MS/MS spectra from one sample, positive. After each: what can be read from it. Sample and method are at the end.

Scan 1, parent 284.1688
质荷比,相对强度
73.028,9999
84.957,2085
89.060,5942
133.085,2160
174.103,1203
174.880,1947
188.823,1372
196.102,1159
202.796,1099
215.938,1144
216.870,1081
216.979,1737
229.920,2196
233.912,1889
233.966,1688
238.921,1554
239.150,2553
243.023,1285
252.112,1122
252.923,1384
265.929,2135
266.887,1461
Ion formula C11H26NO7+; adduct and structure open. A better scan would help confirm this. Some main peaks are unassigned, so the spectrum may be mixed. RT = 6.6 min

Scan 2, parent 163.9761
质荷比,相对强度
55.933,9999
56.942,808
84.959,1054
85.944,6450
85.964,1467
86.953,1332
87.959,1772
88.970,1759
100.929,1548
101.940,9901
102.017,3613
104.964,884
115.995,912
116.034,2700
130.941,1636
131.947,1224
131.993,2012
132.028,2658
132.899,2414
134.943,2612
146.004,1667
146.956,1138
Likely inorganic or metal-containing ion. RT = 6.6 min

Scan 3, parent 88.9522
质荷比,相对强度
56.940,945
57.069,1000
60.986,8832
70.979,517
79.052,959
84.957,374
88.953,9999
Likely inorganic or metal-containing ion. RT = 6.6 min

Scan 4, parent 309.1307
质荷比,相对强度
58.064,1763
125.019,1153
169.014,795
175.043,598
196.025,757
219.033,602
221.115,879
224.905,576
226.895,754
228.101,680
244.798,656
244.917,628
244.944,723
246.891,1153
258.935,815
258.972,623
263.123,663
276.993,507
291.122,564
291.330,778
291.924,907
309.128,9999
Losses from the precursor: H2O to 291.122, CH2O2 to 263.123. No formula scored well. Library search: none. RT = 6.7 min

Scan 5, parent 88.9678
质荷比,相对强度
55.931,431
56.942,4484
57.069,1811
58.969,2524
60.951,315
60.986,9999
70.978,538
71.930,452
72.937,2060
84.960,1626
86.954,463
Likely inorganic or metal-containing ion. RT = 6.7 min

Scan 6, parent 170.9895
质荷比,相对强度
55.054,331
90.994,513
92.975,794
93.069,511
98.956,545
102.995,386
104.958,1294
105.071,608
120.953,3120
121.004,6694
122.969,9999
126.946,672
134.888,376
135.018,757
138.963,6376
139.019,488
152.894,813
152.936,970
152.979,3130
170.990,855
Best ion formula, uncertain: C4H4NaO6+. May be an in-source fragment. RT = 6.7 min.
Assigned peaks: 122.969: C3NaO4+; 138.963: C3NaO5+; 152.979: C4H2NaO5+; 170.990: precursor

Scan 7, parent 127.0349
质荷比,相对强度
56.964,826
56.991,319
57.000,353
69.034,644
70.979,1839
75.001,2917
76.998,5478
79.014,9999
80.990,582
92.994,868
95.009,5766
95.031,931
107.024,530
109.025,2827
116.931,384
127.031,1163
Likely magnesium adduct ion: MgC3H7N2O2+. RT = 6.7 min

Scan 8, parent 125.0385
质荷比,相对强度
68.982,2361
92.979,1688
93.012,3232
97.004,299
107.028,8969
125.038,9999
Likely aluminium adduct ion: AlC2H10O4+. RT = 6.8 min

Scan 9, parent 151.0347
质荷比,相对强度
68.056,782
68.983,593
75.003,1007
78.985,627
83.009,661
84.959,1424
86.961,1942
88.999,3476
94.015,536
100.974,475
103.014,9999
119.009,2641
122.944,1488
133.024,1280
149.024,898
Losses from the precursor: H2O to 133.024, CH4O to 119.009. Ranked ion formulas (unconfirmed): C3H7N2O5+ (44% of fragment height). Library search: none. RT = 6.8 min

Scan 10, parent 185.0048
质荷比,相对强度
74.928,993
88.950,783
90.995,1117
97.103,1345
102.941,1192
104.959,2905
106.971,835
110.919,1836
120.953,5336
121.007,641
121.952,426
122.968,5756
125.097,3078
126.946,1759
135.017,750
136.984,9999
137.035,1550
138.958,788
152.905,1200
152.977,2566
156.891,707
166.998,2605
Likely inorganic or metal-containing ion. RT = 6.8 min

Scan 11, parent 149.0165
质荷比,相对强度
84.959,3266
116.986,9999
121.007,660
Likely inorganic or metal-containing ion. A better scan would help confirm this. RT = 6.8 min

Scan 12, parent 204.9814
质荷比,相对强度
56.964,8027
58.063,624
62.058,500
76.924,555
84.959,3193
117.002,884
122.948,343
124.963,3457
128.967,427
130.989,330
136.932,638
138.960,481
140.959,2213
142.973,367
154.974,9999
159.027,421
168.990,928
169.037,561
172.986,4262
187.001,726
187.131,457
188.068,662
Likely inorganic or metal-containing ion. RT = 6.8 min

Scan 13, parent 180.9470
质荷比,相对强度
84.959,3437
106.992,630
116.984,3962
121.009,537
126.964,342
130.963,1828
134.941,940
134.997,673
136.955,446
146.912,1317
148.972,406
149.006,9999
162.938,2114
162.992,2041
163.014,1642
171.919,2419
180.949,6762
Likely inorganic or metal-containing ion. RT = 6.9 min

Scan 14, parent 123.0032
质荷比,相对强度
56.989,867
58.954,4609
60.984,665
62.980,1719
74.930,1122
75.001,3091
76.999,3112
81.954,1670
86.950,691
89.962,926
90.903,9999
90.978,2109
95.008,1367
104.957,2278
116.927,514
Losses from the precursor: CO to 95.008, CH4O to 90.978, CH2O2 to 76.999. No formula scored well. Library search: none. RT = 7.0 min

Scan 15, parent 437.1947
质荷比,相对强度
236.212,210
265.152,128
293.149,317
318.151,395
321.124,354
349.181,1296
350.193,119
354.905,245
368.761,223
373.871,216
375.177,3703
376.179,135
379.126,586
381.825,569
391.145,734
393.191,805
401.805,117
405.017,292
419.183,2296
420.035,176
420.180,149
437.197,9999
Best ion formula, uncertain: C27H25N4O2+. A better scan would help confirm this. RT = 7.0 min.
Assigned peaks: 318.151: C21H20NO2+; 321.124: C24H17O+; 391.145: C26H19N2O2+; 419.183: C27H23N4O+; 437.197: precursor

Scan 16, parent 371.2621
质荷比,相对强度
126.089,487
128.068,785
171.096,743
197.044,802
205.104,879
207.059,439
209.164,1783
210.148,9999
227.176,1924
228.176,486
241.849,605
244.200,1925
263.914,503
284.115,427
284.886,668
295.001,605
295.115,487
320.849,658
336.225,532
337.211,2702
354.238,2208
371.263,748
Best ion formula, uncertain: C18H35N4O4+. A better scan would help confirm this. RT = 7.1 min.
Possible structures for C18H34N4O4 [M+H]+ (probability): N'-[6-[(6-amino-6-oxohexanoyl)amino]hexyl]hexanediamide, NC(=O)CCCCC(=O)NCCCCCCNC(=O)CCCCC(N)=O (47%); none of these (53%)
Assigned peaks: 209.164: C12H21N2O+; 210.148: C12H20NO2+; 227.176: C12H23N2O2+; 228.176: C16H22N+; 244.200: C12H26N3O2+; 336.225: C18H30N3O3+; 354.238: C18H32N3O4+; 371.263: precursor

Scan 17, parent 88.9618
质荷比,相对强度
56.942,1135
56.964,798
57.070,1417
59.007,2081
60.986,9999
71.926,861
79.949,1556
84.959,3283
Likely inorganic or metal-containing ion. RT = 7.1 min

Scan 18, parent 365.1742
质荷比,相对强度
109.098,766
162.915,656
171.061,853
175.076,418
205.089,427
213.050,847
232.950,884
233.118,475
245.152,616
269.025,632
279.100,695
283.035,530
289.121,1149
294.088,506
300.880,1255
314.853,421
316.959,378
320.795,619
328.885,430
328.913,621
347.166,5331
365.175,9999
Best ion formula, uncertain: C23H25O4+. RT = 7.1 min.
Assigned peaks: 175.076: C11H11O2+; 233.118: C14H17O3+; 245.152: C16H21O2+; 279.100: C18H15O3+; 289.121: C20H17O2+; 347.166: C23H23O3+; 365.175: precursor

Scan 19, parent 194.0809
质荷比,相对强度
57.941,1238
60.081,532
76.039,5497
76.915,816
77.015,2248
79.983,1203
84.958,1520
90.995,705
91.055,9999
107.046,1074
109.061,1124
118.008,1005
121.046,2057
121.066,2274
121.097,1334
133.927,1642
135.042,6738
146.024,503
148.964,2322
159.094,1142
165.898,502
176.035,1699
Likely formula C10H11NO3 ([M+H]+, ion C10H12NO3+). Some main peaks are unassigned, so the spectrum may be mixed. RT = 7.1 min

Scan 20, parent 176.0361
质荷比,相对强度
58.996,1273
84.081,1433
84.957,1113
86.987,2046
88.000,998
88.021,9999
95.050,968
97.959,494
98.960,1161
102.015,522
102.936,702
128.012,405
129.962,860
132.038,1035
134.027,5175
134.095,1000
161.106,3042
Likely formula C6H9NO3S ([M+H]+, ion C6H10NO3S+). A better scan would help confirm this. RT = 7.2 min.
Possible structures for C6H9NO3S [M+H]+ (probability): CC(=O)N1CSCC1C(=O)O (32%); N-Acetyl-thiaproline, CC(=O)N1CCSC1C(=O)O (10%); none of these (58%)
Assigned peaks: 58.996: C2H3S+; 84.081: C5H10N+; 88.021: C3H6NS+; 95.050: C6H7O+; 134.027: C4H8NO2S+

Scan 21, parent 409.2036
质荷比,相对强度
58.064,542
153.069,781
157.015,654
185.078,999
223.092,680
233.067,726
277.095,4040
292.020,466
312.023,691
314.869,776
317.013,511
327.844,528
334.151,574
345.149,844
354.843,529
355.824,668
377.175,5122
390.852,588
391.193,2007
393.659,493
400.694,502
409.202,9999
Losses from the precursor: H2O to 391.193, CH4O to 377.175. No formula scored well. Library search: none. RT = 7.2 min

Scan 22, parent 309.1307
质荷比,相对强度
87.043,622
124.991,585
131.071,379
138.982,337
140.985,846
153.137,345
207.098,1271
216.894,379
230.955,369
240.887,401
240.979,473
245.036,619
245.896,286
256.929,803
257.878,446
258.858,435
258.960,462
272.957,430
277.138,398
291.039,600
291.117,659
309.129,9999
No formula scored well. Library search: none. RT = 7.2 min

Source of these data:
Sample origin: Mus musculus
Acquired on: 6545 Q-TOF LC/MS
Health: ARDS
Treatment: ARDS, LPS
Extract: chloroform-methanol-water (1:3:1)
Latitude and longitude as deposited: 40.00 N, 83.02 W
Material: bronchoalveolar lavage fluid
Dataset: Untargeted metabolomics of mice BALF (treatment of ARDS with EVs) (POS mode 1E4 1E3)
